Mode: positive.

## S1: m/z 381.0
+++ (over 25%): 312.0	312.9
Reads as inorganic or metal-containing ion. This scan alone may not settle the call. Confidence 0.78. Elutes at 31.7 min. CE 35.

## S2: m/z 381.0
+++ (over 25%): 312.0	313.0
Reads as inorganic or metal-containing ion. This scan alone may not settle the call. Confidence 0.78. Elutes at 32.6 min. CE 35.

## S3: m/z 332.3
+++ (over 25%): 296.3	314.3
Composition C19H42NO3+; not identified further. This scan alone may not settle the call. Elutes at 33.0 min. CE 35.

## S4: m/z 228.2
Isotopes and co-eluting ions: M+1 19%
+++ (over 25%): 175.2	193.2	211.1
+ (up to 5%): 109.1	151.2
Composition C13H26NO2+; not identified further. This scan alone may not settle the call. Elutes at 33.0 min. CE 35.

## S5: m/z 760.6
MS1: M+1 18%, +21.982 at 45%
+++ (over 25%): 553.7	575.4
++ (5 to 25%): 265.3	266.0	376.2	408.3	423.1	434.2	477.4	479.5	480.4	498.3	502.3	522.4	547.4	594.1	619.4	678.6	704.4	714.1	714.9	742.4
Tentative composition C42H83NO8P+. This scan alone may not settle the call. Elutes at 33.0 min. CE 35.

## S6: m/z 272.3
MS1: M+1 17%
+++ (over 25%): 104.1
Composition C16H34NO2+; not identified further. This scan alone may not settle the call. Elutes at 33.2 min. CE 35.

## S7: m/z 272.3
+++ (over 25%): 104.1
Composition C16H34NO2+; not identified further. This scan alone may not settle the call. Elutes at 33.2 min. CE 35.

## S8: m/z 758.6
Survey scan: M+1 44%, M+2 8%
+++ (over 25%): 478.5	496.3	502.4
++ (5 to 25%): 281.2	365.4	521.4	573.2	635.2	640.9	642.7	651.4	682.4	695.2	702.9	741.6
Tentative composition C42H81NO8P+. This scan alone may not settle the call. Confidence 0.73. Elutes at 33.3 min. CE 35.

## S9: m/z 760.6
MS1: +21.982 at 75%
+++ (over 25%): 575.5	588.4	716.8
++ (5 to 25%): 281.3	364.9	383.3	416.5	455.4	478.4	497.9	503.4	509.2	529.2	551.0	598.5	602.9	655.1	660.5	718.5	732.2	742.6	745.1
Tentative composition C42H83NO8P+. This scan alone may not settle the call. Confidence 0.69. Elutes at 33.4 min. CE 35.

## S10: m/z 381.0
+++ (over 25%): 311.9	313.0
Reads as inorganic or metal-containing ion. This scan alone may not settle the call. Confidence 0.78. Elutes at 33.9 min. CE 35.

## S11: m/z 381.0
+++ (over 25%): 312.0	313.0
Reads as inorganic or metal-containing ion. This scan alone may not settle the call. Confidence 0.78. Elutes at 33.9 min. CE 35.

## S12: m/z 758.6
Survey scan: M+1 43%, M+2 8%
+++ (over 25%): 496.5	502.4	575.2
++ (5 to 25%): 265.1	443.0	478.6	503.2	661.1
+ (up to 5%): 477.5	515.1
Tentatively the lipid PC 34:2 (C42H80NO8P, [M+H]+). Confidence 0.50. Elutes at 33.9 min. CE 35.

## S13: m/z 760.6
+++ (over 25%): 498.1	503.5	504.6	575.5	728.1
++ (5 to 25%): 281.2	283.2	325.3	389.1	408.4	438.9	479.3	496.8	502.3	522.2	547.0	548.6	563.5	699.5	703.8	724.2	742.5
Tentative composition C42H83NO8P+. This scan alone may not settle the call. Elutes at 35.0 min. CE 35.

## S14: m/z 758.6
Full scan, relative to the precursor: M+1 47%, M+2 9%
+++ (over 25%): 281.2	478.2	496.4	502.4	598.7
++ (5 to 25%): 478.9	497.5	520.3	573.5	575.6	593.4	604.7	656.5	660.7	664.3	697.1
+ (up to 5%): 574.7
Tentative composition C42H81NO8P+. This scan alone may not settle the call. Elutes at 35.1 min. CE 35.

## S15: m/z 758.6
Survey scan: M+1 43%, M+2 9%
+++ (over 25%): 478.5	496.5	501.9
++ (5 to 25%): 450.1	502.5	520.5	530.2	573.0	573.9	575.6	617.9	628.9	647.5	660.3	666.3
Tentatively the lipid PC 34:2 (C42H80NO8P, [M+H]+). Confidence 0.67. Elutes at 35.7 min. CE 35.

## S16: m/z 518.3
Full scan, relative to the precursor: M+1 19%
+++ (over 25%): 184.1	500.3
Tentative composition C26H49NO7P+. Elutes at 35.9 min. CE 35.

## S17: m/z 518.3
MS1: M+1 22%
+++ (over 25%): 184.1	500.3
Tentative composition C26H49NO7P+. Class: Glycerophospholipids. This scan alone may not settle the call. Confidence 0.71. Elutes at 35.9 min. CE 35.

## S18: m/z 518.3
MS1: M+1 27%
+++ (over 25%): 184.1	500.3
Tentative composition C26H49NO7P+. This scan alone may not settle the call. Elutes at 35.9 min. CE 35.

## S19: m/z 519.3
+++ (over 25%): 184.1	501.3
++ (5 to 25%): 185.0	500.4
Tentative composition C26H49NO7P+. What was isolated is the M+1 isotope of that ion. Elutes at 35.9 min. CE 35.

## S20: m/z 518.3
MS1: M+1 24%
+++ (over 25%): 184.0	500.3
Tentative composition C26H49NO7P+. This scan alone may not settle the call. Elutes at 36.0 min. CE 35.

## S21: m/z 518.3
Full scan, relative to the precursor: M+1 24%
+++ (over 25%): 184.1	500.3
Tentative composition C26H49NO7P+. This scan alone may not settle the call. Elutes at 36.0 min. CE 35.

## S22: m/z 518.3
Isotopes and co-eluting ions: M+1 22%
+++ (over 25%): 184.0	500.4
Composition C26H49NO7P+; not identified further. This scan alone may not settle the call. Confidence 0.95. Elutes at 36.0 min. CE 35.

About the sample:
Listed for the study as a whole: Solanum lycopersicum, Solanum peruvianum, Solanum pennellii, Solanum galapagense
Instrument: LTQ-FT (Thermo Fisher Scientific)
Sample: tissue: fruit; organism: Solanum peruvianum; cultivar: LA3858
Study: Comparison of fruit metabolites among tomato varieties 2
